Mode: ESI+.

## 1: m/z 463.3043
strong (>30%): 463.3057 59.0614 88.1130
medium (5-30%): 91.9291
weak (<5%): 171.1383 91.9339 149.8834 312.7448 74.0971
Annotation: Low-mass fragments fit 88.1130 C5H14N+, 59.0614 C2H7N2+. RT 3.7 min.

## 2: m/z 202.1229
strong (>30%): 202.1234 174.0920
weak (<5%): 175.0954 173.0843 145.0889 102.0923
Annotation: [M+H]+ of C13H15NO; best candidate, uncertain: 6-ethoxy-2,4-dimethylquinoline, CCOc1ccc2nc(C)cc(C)c2c1. Likely class: Quinolines and derivatives. RT 4.0 min.
Possible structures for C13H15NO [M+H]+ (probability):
  6-ethoxy-2,4-dimethylquinoline, CCOc1ccc2nc(C)cc(C)c2c1 (0.67)
  something else (0.33)
Peaks:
  174.0920: C11H12NO+ (loss of C2H4)
  202.1234: C13H16NO+ (precursor)

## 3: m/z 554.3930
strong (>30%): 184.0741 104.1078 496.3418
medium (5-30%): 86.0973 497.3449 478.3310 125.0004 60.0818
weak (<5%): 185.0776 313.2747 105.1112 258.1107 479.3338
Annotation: Ion C26H57N3O7P+, likely [M+NH4]+ of C26H53N2O7P; structure open. RT 3.9 min.
Peaks:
  60.0818: C3H10N+
  86.0973: C5H12N+
  104.1078: C5H14NO+
  478.3310: C24H49NO6P+ (loss of C2H8N2O)
  496.3418: C24H51NO7P+ (loss of C2H6N2)

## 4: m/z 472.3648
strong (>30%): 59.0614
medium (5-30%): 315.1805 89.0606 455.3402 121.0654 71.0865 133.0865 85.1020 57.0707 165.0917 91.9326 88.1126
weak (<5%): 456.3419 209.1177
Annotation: Ion C26H50NO6+, likely [M+NH4]+ of C26H46O6; structure open. Much of the strong signal is not assigned to this ion. RT 4.0 min.

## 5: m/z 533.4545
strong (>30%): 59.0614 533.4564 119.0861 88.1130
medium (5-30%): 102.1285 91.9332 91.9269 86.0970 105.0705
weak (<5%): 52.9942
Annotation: Composition C32H62NaO4+; not identified further. Another ion of the same compound would help confirm this. Much of the strong signal is not assigned to this ion. RT 3.7 min.

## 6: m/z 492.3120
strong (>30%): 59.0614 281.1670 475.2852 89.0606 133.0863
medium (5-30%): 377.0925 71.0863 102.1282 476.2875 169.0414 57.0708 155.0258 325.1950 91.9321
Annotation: Ion formula probably C25H47ClNO6+. RT 3.8 min.
Peaks:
  57.0708: C4H9+
  71.0863: C5H11+
  155.0258: C8H8ClO+
  169.0414: C9H10ClO+
  475.2852: C25H44ClO6+ (loss of NH3)

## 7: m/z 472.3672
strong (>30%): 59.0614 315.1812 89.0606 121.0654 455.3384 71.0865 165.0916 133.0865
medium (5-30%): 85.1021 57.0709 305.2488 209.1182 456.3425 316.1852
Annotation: Ion C26H50NO6+, likely [M+NH4]+ of C26H46O6; structure open. RT 3.9 min.
Peaks:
  57.0709: C4H9+
  71.0865: C5H11+
  85.1021: C6H13+
  121.0654: C8H9O+
  165.0916: C10H13O2+
  209.1182: C12H17O3+
  315.1812: C16H27O6+
  455.3384: C26H47O6+ (loss of NH3)

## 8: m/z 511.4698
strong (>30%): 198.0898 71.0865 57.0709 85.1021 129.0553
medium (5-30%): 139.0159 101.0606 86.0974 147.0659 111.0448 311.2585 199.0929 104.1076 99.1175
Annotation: Low-mass fragments fit 104.1076 C5H14NO+, 99.1175 C7H15+, 86.0974 C5H12N+, 85.1021 C6H13+, 71.0865 C5H11+, 57.0709 C4H9+. RT 3.9 min.

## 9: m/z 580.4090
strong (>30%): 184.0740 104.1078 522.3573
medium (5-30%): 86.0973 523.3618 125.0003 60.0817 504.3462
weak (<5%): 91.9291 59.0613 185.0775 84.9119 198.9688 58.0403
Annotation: Ion formula probably C28H59N3O7P+. RT 4.0 min.
Peaks:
  59.0613: C2H7N2+
  60.0817: C3H10N+
  86.0973: C5H12N+
  104.1078: C5H14NO+
  504.3462: C26H51NO6P+ (loss of C2H8N2O)
  522.3573: C26H53NO7P+ (loss of C2H6N2)

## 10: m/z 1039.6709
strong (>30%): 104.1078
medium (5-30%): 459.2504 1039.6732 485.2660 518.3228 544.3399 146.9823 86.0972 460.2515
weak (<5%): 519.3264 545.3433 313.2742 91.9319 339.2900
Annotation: Probably LPC 18:2, C26H50NO7P, as [2M+H]+. Another ion of the same compound would help confirm this. RT 4.0 min.
Peaks:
  86.0972: C5H12N+
  104.1078: C5H14NO+
  1039.6732: C52H101N2O14P2+ (precursor)

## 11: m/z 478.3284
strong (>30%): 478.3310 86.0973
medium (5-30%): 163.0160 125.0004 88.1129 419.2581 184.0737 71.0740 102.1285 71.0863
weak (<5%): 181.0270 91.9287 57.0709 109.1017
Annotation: Probably LPC 16:0, C24H50NO7P, as [M+H-H2O]+. RT 3.9 min.
Peaks:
  71.0863: C5H11+
  86.0973: C5H12N+
  88.1129: C5H14N+
  102.1285: C6H16N+
  125.0004: C2H6O4P+
  163.0160: C5H8O4P+
  181.0270: C5H10O5P+
  184.0737: C5H15NO4P+
  419.2581: C21H40O6P+ (loss of C3H9N)
  478.3310: C24H49NO6P+ (precursor)

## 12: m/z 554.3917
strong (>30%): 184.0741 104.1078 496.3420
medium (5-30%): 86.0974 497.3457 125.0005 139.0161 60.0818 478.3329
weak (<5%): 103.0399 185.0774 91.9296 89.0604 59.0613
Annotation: Ion C26H57N3O7P+, likely [M+NH4]+ of C26H53N2O7P; structure open. RT 4.1 min.
Peaks:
  60.0818: C3H10N+
  86.0974: C5H12N+
  103.0399: C4H7O3+
  104.1078: C5H14NO+
  478.3329: C24H49NO6P+ (loss of C2H8N2O)
  496.3420: C24H51NO7P+ (loss of C2H6N2)

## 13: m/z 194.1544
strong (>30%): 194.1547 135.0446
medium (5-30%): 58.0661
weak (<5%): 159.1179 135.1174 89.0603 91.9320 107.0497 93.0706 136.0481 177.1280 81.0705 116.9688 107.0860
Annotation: Ion C12H20NO+, likely [M+H]+ of C12H19NO; structure open. RT 3.7 min.

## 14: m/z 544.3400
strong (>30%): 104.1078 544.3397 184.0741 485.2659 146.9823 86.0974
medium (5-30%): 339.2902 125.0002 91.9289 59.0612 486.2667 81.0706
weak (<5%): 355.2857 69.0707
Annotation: Ion formula probably C26H52NNaO7P+. RT 3.9 min.
Peaks:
  69.0707: C5H9+
  81.0706: C6H9+
  86.0974: C5H12N+
  104.1078: C5H14NO+
  146.9823: C2H5NaO4P+
  485.2659: C23H43NaO7P+ (loss of C3H9N)
  544.3397: C26H52NNaO7P+ (precursor)

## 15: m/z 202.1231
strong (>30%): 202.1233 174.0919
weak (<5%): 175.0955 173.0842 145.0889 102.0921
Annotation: [M+H]+ of C13H15NO; best candidate, uncertain: 6-ethoxy-2,4-dimethylquinoline, CCOc1ccc2nc(C)cc(C)c2c1. RT 3.9 min.
Possible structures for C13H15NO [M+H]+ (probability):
  6-ethoxy-2,4-dimethylquinoline, CCOc1ccc2nc(C)cc(C)c2c1 (0.67)
  something else (0.33)
Peaks:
  174.0919: C11H12NO+ (loss of C2H4)
  202.1233: C13H16NO+ (precursor)

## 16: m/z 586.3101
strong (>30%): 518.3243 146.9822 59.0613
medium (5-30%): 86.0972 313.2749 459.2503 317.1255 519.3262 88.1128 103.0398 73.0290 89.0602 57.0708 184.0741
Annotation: Low-mass fragments fit 103.0398 C4H7O3+, 89.0602 C4H9O2+, 88.1128 C5H14N+, 86.0972 C5H12N+, 73.0290 C3H5O2+, 59.0613 C2H7N2+, 57.0708 C4H9+. RT 3.6 min.

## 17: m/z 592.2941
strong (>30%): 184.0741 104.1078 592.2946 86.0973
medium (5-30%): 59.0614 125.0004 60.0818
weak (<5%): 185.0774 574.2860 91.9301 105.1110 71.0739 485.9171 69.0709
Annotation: Low-mass fragments fit 104.1078 C5H14NO+, 86.0973 C5H12N+, 60.0818 C3H10N+, 59.0614 C2H7N2+. Often a marker: 104.1078 (choline); isomers are possible. RT 3.9 min.

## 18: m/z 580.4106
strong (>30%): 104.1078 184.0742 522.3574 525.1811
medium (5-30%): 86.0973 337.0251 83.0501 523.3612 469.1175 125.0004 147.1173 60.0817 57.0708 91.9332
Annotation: Ion formula probably C28H59N3O7P+. RT 4.2 min.
Peaks:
  57.0708: C4H9+
  60.0817: C3H10N+
  83.0501: C5H7O+
  86.0973: C5H12N+
  104.1078: C5H14NO+
  147.1173: C11H15+
  522.3574: C26H53NO7P+ (loss of C2H6N2)

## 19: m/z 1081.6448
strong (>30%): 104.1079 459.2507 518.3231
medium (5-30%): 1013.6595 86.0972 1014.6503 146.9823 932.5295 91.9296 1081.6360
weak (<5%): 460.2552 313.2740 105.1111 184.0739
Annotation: Low-mass fragments fit 104.1079 C5H14NO+, 86.0972 C5H12N+. Often a marker: 104.1079 (choline); isomers are possible. RT 4.0 min.

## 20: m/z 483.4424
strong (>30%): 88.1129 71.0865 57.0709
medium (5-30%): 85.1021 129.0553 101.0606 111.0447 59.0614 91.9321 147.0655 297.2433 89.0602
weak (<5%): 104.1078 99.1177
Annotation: Ion C30H59O4+, likely [M+H]+ of C30H58O4; structure open. Likely class: Fatty Acyls. This scan alone may not settle the call. RT 3.7 min.
Possible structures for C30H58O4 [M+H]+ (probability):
  bis(10-methylundecyl) hexanedioate, CC(C)CCCCCCCCCOC(=O)CCCCC(=O)OCCCCCCCCCC(C)C (0.21)
  didodecyl hexanedioate, CCCCCCCCCCCCOC(=O)CCCCC(=O)OCCCCCCCCCCCC (0.08)
  bis(2-ethyldecyl) hexanedioate, CCCCCCCCC(CC)COC(=O)CCCCC(=O)OCC(CC)CCCCCCCC (0.04)
  bis(2-butyloctyl) hexanedioate, CCCCCCC(CCCC)COC(=O)CCCCC(=O)OCC(CCCC)CCCCCC (0.04)
  something else (0.63)
Peaks:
  57.0709: C4H9+
  71.0865: C5H11+
  85.1021: C6H13+
  101.0606: C5H9O2+
  111.0447: C6H7O2+
  129.0553: C6H9O3+
  147.0655: C6H11O4+
  297.2433: C18H33O3+

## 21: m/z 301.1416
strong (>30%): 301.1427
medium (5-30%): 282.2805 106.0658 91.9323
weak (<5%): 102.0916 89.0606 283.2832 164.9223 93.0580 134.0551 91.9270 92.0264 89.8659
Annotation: Low-mass fragments fit 106.0658 C7H8N+, 89.0606 C4H9O2+. Often a marker: 89.0606 (polyethylene glycol unit); isomers are possible. RT 3.7 min.

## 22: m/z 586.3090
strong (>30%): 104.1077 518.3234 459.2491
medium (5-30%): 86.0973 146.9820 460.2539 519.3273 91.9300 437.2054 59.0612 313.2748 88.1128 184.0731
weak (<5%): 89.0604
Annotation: Low-mass fragments fit 104.1077 C5H14NO+, 88.1128 C5H14N+, 86.0973 C5H12N+, 59.0612 C2H7N2+. Often a marker: 104.1077 (choline); isomers are possible. RT 4.0 min.

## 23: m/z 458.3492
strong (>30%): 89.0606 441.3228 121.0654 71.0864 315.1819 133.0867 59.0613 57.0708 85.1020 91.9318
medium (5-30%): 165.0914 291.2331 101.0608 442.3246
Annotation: [M+NH4]+ of C25H44O6; a weak lead is CCCCCCC(C)(C)c1ccc(OCCOCCOCCOCCOCCO)cc1 or something close to it. RT 3.8 min.
Possible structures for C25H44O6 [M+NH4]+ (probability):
  CCCCCCC(C)(C)c1ccc(OCCOCCOCCOCCOCCO)cc1 (0.19)
  CCCCCCCCCc1ccc(OCCOCCOCCOCCOCCO)cc1 (0.16)
  something else (0.65)
Peaks:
  57.0708: C4H9+
  71.0864: C5H11+
  85.1020: C6H13+
  101.0608: C5H9O2+
  121.0654: C8H9O+
  165.0914: C10H13O2+
  315.1819: C16H27O6+
  441.3228: C25H45O6+ (loss of NH3)

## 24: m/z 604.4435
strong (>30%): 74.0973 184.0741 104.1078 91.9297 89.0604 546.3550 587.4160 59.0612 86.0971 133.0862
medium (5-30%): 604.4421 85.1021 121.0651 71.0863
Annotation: Low-mass fragments fit 104.1078 C5H14NO+, 89.0604 C4H9O2+, 86.0971 C5H12N+, 85.1021 C6H13+, 74.0973 C4H12N+, 71.0863 C5H11+, 59.0612 C2H7N2+. Often a marker: 104.1078 (choline), 89.0604 (polyethylene glycol unit); isomers are possible. RT 3.8 min.

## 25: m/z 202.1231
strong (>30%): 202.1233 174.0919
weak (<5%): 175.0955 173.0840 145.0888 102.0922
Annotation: [M+H]+ of C13H15NO; best candidate, uncertain: 6-ethoxy-2,4-dimethylquinoline, CCOc1ccc2nc(C)cc(C)c2c1. Likely class: Quinolines and derivatives. RT 3.7 min.
Possible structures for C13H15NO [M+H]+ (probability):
  6-ethoxy-2,4-dimethylquinoline, CCOc1ccc2nc(C)cc(C)c2c1 (0.67)
  something else (0.33)
Peaks:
  174.0919: C11H12NO+ (loss of C2H4)
  202.1233: C13H16NO+ (precursor)

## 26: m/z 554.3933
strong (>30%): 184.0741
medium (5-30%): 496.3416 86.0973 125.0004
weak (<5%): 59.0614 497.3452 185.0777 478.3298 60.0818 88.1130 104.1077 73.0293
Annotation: Ion C26H57N3O7P+, likely [M+NH4]+ of C26H53N2O7P; structure open. RT 3.6 min.
Peaks:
  59.0614: C2H7N2+
  86.0973: C5H12N+
  496.3416: C24H51NO7P+ (loss of C2H6N2)

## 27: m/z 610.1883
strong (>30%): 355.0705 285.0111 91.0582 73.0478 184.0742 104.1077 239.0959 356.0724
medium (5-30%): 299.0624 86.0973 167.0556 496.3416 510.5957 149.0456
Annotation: Likely siloxane background ion. RT 3.9 min.

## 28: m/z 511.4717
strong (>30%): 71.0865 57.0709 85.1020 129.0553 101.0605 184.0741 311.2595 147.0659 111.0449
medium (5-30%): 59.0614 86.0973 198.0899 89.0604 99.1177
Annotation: Low-mass fragments fit 99.1177 C7H15+, 89.0604 C4H9O2+, 86.0973 C5H12N+, 85.1020 C6H13+, 71.0865 C5H11+, 59.0614 C2H7N2+, 57.0709 C4H9+. RT 4.0 min.

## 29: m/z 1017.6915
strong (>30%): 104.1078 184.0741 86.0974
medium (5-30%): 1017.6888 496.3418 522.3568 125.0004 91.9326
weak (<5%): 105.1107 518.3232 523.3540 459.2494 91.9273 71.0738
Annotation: Low-mass fragments fit 104.1078 C5H14NO+, 86.0974 C5H12N+. Often a marker: 104.1078 (choline); isomers are possible. RT 4.0 min.

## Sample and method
Organism or sample type: Homo sapiens
Instrument: Q-Exactive
Preparation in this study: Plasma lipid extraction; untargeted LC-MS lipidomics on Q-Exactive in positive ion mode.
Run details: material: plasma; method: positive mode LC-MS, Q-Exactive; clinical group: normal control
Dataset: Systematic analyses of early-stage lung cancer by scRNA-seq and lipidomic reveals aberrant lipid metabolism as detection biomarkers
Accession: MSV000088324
